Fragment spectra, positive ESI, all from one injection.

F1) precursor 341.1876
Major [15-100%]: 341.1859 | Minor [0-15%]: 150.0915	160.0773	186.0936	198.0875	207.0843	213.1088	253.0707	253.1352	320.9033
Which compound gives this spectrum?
Ion formula probably C20H25N2O3+. RT = 133 s

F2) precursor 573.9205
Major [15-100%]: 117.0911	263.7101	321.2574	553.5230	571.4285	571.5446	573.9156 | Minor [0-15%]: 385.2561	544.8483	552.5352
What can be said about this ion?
By mass alone: 117.0911 C6H13O2+. No confident formula. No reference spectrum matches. RT = 600 s

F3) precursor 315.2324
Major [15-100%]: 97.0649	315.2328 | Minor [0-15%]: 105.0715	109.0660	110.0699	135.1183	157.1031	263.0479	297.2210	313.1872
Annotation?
Mass differences fit H2O to 297.2210. By mass alone: 97.0649 C6H9O+. No confident formula. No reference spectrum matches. RT = 330 s

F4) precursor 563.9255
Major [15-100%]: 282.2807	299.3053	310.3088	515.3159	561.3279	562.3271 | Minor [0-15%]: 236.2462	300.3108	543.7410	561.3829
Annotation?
No confident formula. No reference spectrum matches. RT = 583 s

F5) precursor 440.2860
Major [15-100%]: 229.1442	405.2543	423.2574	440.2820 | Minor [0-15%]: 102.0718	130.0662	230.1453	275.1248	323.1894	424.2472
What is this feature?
Mass differences fit NH3 to 423.2574. No confident formula. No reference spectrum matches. RT = 236 s

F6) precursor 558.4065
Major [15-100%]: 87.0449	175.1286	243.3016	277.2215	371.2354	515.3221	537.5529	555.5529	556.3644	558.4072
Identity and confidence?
By mass alone: 87.0449 C4H7O2+. No confident formula. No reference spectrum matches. RT = 623 s

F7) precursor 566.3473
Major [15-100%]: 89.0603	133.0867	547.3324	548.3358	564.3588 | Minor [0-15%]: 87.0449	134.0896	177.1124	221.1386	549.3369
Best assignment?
By mass alone: 89.0603 C4H9O2+. Often a marker: 89.0603 (polyethylene glycol unit); isomers are possible. No confident formula. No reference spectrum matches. RT = 173 s

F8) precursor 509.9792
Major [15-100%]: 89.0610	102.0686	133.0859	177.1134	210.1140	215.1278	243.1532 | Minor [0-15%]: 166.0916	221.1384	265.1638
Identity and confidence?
No confident formula. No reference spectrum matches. RT = 225 s

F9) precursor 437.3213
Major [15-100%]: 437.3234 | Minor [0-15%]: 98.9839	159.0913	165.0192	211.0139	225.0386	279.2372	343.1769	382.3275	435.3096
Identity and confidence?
Ion formula probably C24H46NaO5+. This ion alone may not settle the call. RT = 463 s

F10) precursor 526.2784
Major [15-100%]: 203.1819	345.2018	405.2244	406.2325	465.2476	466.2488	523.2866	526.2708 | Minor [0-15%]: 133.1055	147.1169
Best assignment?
By mass alone: 147.1169 C11H15+. No confident formula. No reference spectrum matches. RT = 350 s

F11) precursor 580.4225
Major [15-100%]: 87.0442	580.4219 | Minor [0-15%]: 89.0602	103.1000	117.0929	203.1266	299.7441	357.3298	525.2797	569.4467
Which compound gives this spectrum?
By mass alone: 89.0602 C4H9O2+, 87.0442 C4H7O2+. Often a marker: 89.0602 (polyethylene glycol unit); isomers are possible. No confident formula. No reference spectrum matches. RT = 619 s

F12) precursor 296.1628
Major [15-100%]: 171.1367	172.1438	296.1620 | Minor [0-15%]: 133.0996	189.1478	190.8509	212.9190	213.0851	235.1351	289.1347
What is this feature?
Ion formula probably C17H23NNaO2+. This ion alone may not settle the call. RT = 288 s

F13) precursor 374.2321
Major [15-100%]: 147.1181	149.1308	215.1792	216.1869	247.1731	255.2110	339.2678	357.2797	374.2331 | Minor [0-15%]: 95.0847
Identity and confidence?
Ion formula C17H37NNaO4S+; adduct and structure open. This ion alone may not settle the call. RT = 320 s

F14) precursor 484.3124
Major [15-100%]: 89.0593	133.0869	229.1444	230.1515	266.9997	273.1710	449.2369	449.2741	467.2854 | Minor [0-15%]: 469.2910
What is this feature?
Mass differences fit NH3 to 467.2854, H2O + NH3 to 449.2741. By mass alone: 89.0593 C4H9O2+. Often a marker: 89.0593 (polyethylene glycol unit); isomers are possible. No confident formula. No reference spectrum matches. RT = 239 s

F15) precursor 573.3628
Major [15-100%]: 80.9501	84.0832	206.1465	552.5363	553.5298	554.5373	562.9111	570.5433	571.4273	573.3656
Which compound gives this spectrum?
No confident formula. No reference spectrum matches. RT = 604 s

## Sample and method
Source: Homo sapiens
Acquired on: maXis
Preparation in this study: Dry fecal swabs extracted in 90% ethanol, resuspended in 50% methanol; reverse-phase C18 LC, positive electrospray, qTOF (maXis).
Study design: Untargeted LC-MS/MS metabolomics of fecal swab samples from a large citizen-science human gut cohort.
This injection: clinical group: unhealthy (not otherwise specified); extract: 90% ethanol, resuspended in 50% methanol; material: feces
Study: AmericanGut3K dataset
Keywords: Fecal
